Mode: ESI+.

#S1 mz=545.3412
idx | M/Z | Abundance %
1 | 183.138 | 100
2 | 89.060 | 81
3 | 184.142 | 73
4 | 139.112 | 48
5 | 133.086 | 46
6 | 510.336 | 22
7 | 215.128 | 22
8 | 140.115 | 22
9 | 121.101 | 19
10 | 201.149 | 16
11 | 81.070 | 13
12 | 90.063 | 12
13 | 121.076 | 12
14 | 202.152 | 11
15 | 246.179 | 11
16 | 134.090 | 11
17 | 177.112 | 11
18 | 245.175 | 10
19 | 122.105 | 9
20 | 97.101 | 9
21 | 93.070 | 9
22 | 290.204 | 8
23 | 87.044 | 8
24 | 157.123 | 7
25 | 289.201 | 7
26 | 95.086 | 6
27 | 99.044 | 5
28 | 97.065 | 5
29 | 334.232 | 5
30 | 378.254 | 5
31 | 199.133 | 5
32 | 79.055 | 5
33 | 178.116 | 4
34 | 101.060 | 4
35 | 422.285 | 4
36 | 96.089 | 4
Fragments with one fitting formula: 157.123 C9H17O2+, 139.112 C9H15O+, 121.101 C9H13+, 99.044 C5H7O2+, 97.101 C7H13+, 97.065 C6H9O+, 95.086 C7H11+, 93.070 C7H9+, 89.060 C4H9O2+, 87.044 C4H7O2+, 81.070 C6H9+. Possible markers: 89.060 (polyethylene glycol unit). Retention 7.0 min.

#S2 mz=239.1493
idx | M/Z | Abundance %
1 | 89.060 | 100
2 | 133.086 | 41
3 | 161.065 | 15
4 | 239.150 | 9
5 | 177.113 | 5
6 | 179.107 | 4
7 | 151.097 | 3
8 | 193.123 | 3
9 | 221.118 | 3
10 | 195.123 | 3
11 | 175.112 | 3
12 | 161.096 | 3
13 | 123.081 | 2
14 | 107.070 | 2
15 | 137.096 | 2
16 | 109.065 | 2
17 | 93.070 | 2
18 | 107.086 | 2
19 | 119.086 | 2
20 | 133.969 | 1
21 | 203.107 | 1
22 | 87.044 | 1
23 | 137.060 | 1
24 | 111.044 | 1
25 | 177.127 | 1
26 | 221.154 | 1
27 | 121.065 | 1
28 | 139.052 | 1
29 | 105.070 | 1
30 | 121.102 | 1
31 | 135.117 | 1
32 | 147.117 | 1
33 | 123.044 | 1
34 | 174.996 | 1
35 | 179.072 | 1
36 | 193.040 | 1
[M+H]+ of C10H22O6; a weak lead is pentaethylene glycol, OCCOCCOCCOCCOCCO or something close to it. (p = 0.58). Retention 5.9 min.
Peaks:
- m/z 89.060 C4H9O2+
- m/z 177.113 C8H17O4+
- m/z 239.150 C10H23O6+ precursor
Ranked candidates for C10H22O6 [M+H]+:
- pentaethylene glycol, OCCOCCOCCOCCOCCO 43%
- other 57%

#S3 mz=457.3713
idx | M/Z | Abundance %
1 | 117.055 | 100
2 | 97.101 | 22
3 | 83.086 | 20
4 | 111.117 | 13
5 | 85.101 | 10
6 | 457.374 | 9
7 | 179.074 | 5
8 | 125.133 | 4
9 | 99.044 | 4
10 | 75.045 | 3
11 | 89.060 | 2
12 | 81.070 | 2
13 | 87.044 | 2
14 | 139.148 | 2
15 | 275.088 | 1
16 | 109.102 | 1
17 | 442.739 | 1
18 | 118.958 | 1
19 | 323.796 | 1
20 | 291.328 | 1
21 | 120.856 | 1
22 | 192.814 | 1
Fragments with one fitting formula: 117.055 C5H9O3+, 111.117 C8H15+, 97.101 C7H13+, 85.101 C6H13+, 83.086 C6H11+. Tentative formulas, best first: C27H53O3S+ (score 0.26, explains 83%). Retention 10.4 min.

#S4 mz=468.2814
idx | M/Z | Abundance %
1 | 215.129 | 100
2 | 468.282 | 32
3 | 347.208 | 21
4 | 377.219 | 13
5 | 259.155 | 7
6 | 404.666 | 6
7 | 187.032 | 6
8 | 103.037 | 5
Losses from the precursor: C3H9NO2 to 377.219. Tentative formulas, best first: C21H42NO10+ (score 0.83, explains 75%). Assuming C21H42NO10+: fragments: 377.219 C18H33O8+, 347.208 C17H31O7+, 259.155 C13H23O5+, 215.129 C11H19O4+. Retention 6.5 min.

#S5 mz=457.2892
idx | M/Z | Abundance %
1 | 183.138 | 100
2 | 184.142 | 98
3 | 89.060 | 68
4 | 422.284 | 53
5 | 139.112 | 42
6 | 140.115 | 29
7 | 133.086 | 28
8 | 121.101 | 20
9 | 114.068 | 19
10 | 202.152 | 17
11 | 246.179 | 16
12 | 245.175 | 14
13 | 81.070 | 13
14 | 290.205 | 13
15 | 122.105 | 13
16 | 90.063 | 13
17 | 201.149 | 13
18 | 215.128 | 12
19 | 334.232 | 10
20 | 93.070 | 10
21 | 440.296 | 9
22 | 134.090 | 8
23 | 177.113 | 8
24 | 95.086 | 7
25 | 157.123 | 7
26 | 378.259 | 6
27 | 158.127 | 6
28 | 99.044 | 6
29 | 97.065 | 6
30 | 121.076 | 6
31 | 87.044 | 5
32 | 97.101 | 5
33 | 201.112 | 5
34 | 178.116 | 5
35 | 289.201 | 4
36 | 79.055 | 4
Fragments with one fitting formula: 157.123 C9H17O2+, 139.112 C9H15O+, 121.101 C9H13+, 99.044 C5H7O2+, 97.101 C7H13+, 97.065 C6H9O+, 95.086 C7H11+, 93.070 C7H9+, 89.060 C4H9O2+, 87.044 C4H7O2+, 81.070 C6H9+. Possible markers: 89.060 (polyethylene glycol unit). Retention 6.8 min.

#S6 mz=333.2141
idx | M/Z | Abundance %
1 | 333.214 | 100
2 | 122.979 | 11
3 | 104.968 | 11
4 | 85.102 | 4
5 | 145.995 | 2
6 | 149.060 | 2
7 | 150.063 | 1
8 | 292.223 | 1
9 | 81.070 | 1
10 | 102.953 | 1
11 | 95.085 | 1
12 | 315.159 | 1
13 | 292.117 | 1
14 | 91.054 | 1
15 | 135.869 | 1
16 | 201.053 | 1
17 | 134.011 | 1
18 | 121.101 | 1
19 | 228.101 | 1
Fragments with one fitting formula: 95.085 C7H11+, 91.054 C7H7+, 85.102 C6H13+, 81.070 C6H9+. Retention 10.0 min.

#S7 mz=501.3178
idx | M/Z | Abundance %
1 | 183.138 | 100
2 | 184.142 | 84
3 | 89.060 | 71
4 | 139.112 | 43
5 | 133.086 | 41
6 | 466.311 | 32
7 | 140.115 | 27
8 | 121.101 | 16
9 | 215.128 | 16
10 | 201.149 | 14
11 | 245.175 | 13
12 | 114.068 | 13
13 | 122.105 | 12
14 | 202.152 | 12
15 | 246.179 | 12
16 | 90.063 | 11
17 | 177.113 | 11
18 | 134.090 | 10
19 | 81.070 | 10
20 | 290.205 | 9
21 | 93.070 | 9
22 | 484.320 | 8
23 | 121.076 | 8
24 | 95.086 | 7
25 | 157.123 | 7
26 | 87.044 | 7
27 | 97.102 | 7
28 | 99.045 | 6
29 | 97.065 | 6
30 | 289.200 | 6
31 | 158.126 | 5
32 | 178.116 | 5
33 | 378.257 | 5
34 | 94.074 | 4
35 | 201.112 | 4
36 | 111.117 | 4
Fragments with one fitting formula: 157.123 C9H17O2+, 139.112 C9H15O+, 121.101 C9H13+, 99.045 C5H7O2+, 97.102 C7H13+, 97.065 C6H9O+, 95.086 C7H11+, 93.070 C7H9+, 89.060 C4H9O2+, 87.044 C4H7O2+, 81.070 C6H9+. Possible markers: 89.060 (polyethylene glycol unit). Retention 6.9 min.

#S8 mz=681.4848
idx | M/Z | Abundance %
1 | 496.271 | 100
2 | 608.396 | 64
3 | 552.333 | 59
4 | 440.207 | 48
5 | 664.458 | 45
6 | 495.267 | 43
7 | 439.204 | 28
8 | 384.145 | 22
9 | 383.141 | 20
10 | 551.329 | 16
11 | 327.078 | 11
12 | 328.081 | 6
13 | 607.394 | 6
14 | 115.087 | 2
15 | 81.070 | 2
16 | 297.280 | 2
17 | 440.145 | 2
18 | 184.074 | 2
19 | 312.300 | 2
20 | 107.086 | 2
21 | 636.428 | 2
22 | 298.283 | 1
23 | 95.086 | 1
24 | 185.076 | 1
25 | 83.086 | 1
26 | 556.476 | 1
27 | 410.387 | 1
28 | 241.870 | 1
Ion formula probably C42H67NO4P+. What was isolated is the M+1 isotope of that ion. Retention 10.9 min.

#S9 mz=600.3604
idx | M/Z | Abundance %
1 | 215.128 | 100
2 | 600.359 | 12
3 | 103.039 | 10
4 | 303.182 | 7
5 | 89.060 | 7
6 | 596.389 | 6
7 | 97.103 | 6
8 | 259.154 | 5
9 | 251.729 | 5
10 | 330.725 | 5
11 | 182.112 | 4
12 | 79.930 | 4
Fragments with one fitting formula: 103.039 C4H7O3+, 89.060 C4H9O2+. Retention 6.8 min.

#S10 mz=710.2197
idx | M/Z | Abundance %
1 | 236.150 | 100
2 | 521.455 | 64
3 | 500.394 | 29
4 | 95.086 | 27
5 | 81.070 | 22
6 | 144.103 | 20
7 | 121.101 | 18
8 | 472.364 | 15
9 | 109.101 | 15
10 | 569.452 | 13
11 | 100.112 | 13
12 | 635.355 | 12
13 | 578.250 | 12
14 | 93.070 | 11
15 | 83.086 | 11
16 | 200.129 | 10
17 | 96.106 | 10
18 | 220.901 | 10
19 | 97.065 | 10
Fragments with one fitting formula: 121.101 C9H13+, 109.101 C8H13+, 100.112 C6H14N+, 97.065 C6H9O+, 95.086 C7H11+, 93.070 C7H9+, 83.086 C6H11+, 81.070 C6H9+. Retention 11.7 min.

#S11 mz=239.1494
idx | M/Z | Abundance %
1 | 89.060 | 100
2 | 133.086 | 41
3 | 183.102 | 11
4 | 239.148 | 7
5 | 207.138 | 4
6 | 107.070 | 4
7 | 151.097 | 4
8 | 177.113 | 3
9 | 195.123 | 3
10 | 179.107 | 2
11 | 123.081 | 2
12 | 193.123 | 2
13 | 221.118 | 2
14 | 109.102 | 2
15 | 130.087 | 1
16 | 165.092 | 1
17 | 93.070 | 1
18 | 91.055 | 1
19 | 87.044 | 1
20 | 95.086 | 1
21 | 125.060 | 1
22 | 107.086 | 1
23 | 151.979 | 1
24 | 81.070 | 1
Likely pentaethylene glycol, OCCOCCOCCOCCOCCO or a close isomer (C10H22O6, [M+H]+). (p = 0.80). Retention 9.7 min.
Peaks:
- m/z 89.060 C4H9O2+
- m/z 239.148 C10H23O6+ precursor
Ranked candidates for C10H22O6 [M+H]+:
- pentaethylene glycol, OCCOCCOCCOCCOCCO 44%
- other 56%

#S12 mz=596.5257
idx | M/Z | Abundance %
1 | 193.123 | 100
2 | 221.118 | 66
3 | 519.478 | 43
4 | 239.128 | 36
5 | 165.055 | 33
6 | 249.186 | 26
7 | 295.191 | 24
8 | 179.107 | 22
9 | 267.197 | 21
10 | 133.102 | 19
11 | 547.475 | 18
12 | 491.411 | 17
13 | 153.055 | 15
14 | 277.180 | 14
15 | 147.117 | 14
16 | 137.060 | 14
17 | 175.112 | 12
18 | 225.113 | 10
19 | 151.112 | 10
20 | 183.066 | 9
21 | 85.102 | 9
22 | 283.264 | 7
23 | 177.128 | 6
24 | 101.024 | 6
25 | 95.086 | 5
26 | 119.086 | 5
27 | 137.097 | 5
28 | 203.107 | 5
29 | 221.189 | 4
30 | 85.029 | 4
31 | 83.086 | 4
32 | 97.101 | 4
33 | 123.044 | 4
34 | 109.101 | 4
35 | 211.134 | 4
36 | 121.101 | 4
Tentative formulas, best first: C36H70NO5+ (score 0.88, explains 92%). The first would be C36H66O5 as [M+NH4]+. Assuming C36H70NO5+: fragment formulas: 547.475 C35H63O4+, 519.478 C34H63O3+, 295.191 C17H27O4+, 283.264 C18H35O2+, 277.180 C17H25O3+, 267.197 C16H27O3+, 249.186 C16H25O2+, 239.128 C13H19O4+, 225.113 C12H17O4+, 221.118 C13H17O3+, 203.107 C13H15O2+, 193.123 C12H17O2+, 183.066 C9H11O4+, 179.107 C11H15O2+, 177.128 C12H17O+, 175.112 C12H15O+, 165.055 C9H9O3+, 153.055 C8H9O3+, 151.112 C10H15O+, 147.117 C11H15+, 137.097 C9H13O+, 137.060 C8H9O2+, 119.086 C9H11+, 101.024 C4H5O3+, 97.101 C7H13+, 95.086 C7H11+, 85.102 C6H13+, 85.029 C4H5O2+, 83.086 C6H11+. Retention 11.3 min.

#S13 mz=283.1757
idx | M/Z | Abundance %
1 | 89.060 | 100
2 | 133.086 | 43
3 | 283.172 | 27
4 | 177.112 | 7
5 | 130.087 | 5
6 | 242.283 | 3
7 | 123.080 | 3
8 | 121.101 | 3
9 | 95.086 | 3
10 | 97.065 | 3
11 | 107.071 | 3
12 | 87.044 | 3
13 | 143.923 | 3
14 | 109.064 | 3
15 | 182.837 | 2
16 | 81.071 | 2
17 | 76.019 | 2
[M+H]+ of C12H26O7; best candidate, uncertain: Hexaethylene glycol, OCCOCCOCCOCCOCCOCCO. Likely class: Organooxygen compounds. (p = 0.70). Retention 11.9 min.
Peaks:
- m/z 89.060 C4H9O2+
- m/z 177.112 C8H17O4+
Ranked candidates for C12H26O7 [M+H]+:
- Hexaethylene glycol, OCCOCCOCCOCCOCCOCCO 70%
- other 30%

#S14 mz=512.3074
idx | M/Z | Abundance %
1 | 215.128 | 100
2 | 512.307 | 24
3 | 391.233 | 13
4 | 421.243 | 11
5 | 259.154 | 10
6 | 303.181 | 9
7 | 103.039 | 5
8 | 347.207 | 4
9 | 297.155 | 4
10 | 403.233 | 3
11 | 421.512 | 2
Likely formula C23H42O11 ([M+NH4]+, ion C23H46NO11+). (p = 0.71). Retention 6.6 min.
Peaks:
- m/z 103.039 C4H7O3+
- m/z 215.128 C11H19O4+
- m/z 259.154 C13H23O5+
- m/z 303.181 C15H27O6+
- m/z 347.207 C17H31O7+
- m/z 391.233 C19H35O8+
- m/z 512.307 C23H46NO11+ precursor

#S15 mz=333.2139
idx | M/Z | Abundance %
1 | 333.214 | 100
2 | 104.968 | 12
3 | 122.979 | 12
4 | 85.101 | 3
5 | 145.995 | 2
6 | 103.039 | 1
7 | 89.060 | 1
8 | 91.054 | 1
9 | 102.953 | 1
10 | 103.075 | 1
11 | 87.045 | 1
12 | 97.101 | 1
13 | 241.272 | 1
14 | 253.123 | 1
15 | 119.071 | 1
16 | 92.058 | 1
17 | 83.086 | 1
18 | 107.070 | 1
Fragments with one fitting formula: 103.075 C5H11O2+, 103.039 C4H7O3+, 97.101 C7H13+, 91.054 C7H7+, 89.060 C4H9O2+, 87.045 C4H7O2+, 85.101 C6H13+. Retention 10.8 min.

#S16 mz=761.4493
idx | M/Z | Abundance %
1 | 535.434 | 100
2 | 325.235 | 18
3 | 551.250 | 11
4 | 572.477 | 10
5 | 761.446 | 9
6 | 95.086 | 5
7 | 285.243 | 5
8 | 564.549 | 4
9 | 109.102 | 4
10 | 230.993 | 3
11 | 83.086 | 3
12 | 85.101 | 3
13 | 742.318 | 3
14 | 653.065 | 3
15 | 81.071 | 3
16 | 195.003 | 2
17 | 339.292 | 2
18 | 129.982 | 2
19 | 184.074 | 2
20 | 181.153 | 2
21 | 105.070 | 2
Likely the lipid SQDG 28:0 (C37H70O12S, [M+Na]+). (p = 0.75). Retention 11.7 min.
Peaks:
- m/z 95.086 C7H11+
- m/z 109.102 C8H13+
- m/z 285.243 C17H33O3+
- m/z 325.235 C17H34NaO4+
- m/z 535.434 C31H60NaO5+
- m/z 551.250 C23H44NaO11S+
- m/z 761.446 C37H70NaO12S+ precursor

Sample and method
Source given for the study: environmental samples
Mass spectrometer: Q Exactive
Study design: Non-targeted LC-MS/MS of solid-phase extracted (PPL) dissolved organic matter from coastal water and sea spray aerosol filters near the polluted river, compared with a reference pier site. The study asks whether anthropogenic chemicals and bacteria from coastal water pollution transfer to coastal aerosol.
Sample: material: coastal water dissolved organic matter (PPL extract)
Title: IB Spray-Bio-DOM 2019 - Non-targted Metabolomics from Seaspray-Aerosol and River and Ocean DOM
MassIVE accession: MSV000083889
